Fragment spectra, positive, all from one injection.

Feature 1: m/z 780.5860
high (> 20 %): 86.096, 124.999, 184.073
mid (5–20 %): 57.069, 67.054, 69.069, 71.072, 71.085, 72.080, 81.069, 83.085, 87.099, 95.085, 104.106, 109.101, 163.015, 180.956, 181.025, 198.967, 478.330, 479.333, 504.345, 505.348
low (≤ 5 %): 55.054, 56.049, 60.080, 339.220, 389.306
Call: Composition C45H83NO7P+; not identified further. A better scan would help confirm this. Observed at 14.6 min.
Assigned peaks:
184.073 C5H15NO4P+
181.025 C5H10O5P+
163.015 C5H8O4P+
124.999 C2H6O4P+
109.101 C8H13+
104.106 C5H14NO+
95.085 C7H11+
86.096 C5H12N+
83.085 C6H11+
81.069 C6H9+
72.080 C4H10N+
71.085 C5H11+
69.069 C5H9+
67.054 C5H7+
60.080 C3H10N+
57.069 C4H9+
56.049 C3H6N+
55.054 C4H7+

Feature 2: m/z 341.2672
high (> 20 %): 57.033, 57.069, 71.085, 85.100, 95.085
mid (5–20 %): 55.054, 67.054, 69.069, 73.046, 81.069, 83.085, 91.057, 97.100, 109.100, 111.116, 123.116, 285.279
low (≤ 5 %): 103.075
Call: Ion formula probably C20H37O4+. This spectrum alone may not be enough to confirm it. Observed at 14.6 min.
Assigned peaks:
123.116 C9H15+
111.116 C8H15+
109.100 C8H13+
103.075 C5H11O2+
97.100 C7H13+
95.085 C7H11+
85.100 C6H13+
83.085 C6H11+
81.069 C6H9+
71.085 C5H11+
69.069 C5H9+
67.054 C5H7+
57.069 C4H9+
57.033 C3H5O+
55.054 C4H7+

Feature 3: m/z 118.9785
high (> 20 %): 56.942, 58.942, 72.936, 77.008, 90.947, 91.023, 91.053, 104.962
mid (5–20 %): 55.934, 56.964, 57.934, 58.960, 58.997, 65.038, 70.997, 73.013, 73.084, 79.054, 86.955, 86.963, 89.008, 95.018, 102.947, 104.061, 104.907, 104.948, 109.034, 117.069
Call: Probably not a sample metabolite as such: iron adduct ion, FeC2H7O2+. Observed at 14.6 min.

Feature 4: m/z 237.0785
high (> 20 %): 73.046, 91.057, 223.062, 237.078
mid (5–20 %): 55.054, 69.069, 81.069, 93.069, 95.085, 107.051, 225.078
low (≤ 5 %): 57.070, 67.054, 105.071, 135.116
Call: Likely siloxane background ion. Observed at 14.6 min.

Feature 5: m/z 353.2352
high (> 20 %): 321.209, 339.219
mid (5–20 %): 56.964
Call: Losses from the precursor: CH4O to 321.209. Tentative formulas, best first: C18H33N4OS+ (score 0.46, explains 71%). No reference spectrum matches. Observed at 14.6 min.

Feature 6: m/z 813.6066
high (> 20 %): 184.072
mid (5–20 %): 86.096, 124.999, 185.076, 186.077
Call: Ion formula probably C45H86N2O8P+. This ion alone may not settle the call. Observed at 14.6 min.
Assigned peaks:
184.072 C5H15NO4P+
124.999 C2H6O4P+
86.096 C5H12N+

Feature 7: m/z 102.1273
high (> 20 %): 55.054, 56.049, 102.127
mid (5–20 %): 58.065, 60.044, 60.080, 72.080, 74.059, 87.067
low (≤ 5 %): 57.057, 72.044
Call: Ion C6H16N+, likely [M+H]+ of C6H15N; structure open. Observed at 14.6 min.

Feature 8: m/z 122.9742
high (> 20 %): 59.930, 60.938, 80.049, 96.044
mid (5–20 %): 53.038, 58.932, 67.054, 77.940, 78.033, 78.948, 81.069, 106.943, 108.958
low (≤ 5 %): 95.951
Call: Formula: undetermined. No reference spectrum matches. Observed at 14.6 min.

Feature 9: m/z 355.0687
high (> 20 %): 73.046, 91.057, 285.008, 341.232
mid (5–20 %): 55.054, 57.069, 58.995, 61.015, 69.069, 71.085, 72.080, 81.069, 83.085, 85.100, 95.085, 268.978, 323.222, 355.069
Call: Likely metal adduct ion. Observed at 14.6 min.

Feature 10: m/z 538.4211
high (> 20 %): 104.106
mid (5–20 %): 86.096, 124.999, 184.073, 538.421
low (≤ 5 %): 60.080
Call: Ion C28H61NO6P+, likely [M+H]+ of C28H60NO6P; structure open. Likely class: Glycerophospholipids. Observed at 14.6 min.
Assigned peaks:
538.421 precursor
184.073 C5H15NO4P+
124.999 C2H6O4P+
104.106 C5H14NO+
86.096 C5H12N+
60.080 C3H10N+

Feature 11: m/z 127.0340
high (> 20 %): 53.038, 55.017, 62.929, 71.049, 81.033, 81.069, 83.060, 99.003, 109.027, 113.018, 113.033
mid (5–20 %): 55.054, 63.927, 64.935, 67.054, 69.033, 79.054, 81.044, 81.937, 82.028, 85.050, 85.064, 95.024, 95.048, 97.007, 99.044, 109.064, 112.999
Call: Losses from the precursor: C2H4 to 99.003. Fragments with one fitting formula: 53.038 C4H5+. Formula: undetermined. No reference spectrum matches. Observed at 14.6 min.

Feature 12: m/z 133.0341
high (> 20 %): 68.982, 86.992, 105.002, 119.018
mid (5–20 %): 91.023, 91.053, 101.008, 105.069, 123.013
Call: Probably not a sample metabolite as such: magnesium adduct ion, MgC3H9O4+. Observed at 14.7 min.

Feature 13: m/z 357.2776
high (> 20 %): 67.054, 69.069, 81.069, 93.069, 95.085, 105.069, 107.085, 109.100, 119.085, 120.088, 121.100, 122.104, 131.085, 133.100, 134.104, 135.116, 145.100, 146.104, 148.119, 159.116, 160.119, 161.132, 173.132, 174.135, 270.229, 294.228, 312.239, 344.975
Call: Ion formula probably C24H37O2+. Observed at 14.7 min.
Assigned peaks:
173.132 C13H17+
161.132 C12H17+
159.116 C12H15+
145.100 C11H13+
135.116 C10H15+
133.100 C10H13+
131.085 C10H11+
121.100 C9H13+
119.085 C9H11+
109.100 C8H13+
107.085 C8H11+
105.069 C8H9+
95.085 C7H11+
93.069 C7H9+
81.069 C6H9+
69.069 C5H9+
67.054 C5H7+

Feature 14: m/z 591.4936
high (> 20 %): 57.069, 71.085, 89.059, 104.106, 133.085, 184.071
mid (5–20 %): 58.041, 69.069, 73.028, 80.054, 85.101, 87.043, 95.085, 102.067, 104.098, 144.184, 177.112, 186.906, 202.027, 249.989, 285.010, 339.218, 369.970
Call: Ion C35H68NaO5+, likely [M+Na]+ of C35H68O5; structure open. A better scan would help confirm this. Observed at 14.7 min.
Assigned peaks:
95.085 C7H11+
87.043 C4H7O2+
85.101 C6H13+
73.028 C3H5O2+
71.085 C5H11+
69.069 C5H9+
57.069 C4H9+

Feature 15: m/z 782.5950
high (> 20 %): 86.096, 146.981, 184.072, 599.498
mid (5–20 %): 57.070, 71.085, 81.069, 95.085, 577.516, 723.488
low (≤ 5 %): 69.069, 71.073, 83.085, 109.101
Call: Ion formula probably C45H83NO7P+. The selected precursor is its M+2 isotope peak. Observed at 14.7 min.

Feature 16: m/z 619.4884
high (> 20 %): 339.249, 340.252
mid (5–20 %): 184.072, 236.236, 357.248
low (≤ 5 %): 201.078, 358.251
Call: Ion formula probably C36H68NaO6+. A better scan would help confirm this. Some main peaks are unassigned, so the spectrum may be mixed. Observed at 14.7 min.

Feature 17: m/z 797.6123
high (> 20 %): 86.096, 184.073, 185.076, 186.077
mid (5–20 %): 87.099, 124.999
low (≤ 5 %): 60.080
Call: Ion formula probably C45H86N2O7P+. This ion alone may not settle the call. Observed at 14.7 min.
Assigned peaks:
184.073 C5H15NO4P+
124.999 C2H6O4P+
86.096 C5H12N+
60.080 C3H10N+

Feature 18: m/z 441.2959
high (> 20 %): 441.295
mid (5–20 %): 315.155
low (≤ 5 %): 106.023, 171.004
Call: Tentatively Diisononyl phthalate, CC(C)CCCCCCOC(=O)c1ccccc1C(=O)OCCCCCCC(C)C or a related isomer (C26H42O4, [M+Na]+). Observed at 14.7 min.
Assigned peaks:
441.295 precursor
315.155 C17H24NaO4+
Candidates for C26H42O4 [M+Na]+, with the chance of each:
Diisononyl phthalate, CC(C)CCCCCCOC(=O)c1ccccc1C(=O)OCCCCCCC(C)C, p=0.41
Bis(3,5,5-trimethylhexyl) phthalate, CC(CCOC(=O)c1ccccc1C(=O)OCCC(C)CC(C)(C)C)CC(C)(C)C, p=0.07
bis(2-methyloctyl) benzene-1,2-dicarboxylate, CCCCCCC(C)COC(=O)c1ccccc1C(=O)OCC(C)CCCCCC, p=0.03
something else, p=0.49

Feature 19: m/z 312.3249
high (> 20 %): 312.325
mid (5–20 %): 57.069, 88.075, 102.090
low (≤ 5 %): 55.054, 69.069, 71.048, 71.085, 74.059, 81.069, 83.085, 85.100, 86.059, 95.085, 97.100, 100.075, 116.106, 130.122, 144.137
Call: Tentatively Icosanamide, CCCCCCCCCCCCCCCCCCCC(N)=O or a related isomer (C20H41NO, [M+H]+). Observed at 14.7 min.
Assigned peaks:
312.325 precursor
144.137 C8H18NO+
130.122 C7H16NO+
116.106 C6H14NO+
102.090 C5H12NO+
100.075 C5H10NO+
97.100 C7H13+
95.085 C7H11+
88.075 C4H10NO+
86.059 C4H8NO+
85.100 C6H13+
83.085 C6H11+
81.069 C6H9+
74.059 C3H8NO+
71.085 C5H11+
71.048 C4H7O+
69.069 C5H9+
57.069 C4H9+
55.054 C4H7+
Candidates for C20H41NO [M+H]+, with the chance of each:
Icosanamide, CCCCCCCCCCCCCCCCCCCC(N)=O, p=0.35
something else, p=0.65

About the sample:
Species: Homo sapiens
Instrument: Orbitrap Fusion Lumos
Extract: cold ethanol protein precipitation
Group: suite 1 material B
Material: plasma (NIST RM 8231 suite)
Method: C18 HSS T3, positive mode
Dataset: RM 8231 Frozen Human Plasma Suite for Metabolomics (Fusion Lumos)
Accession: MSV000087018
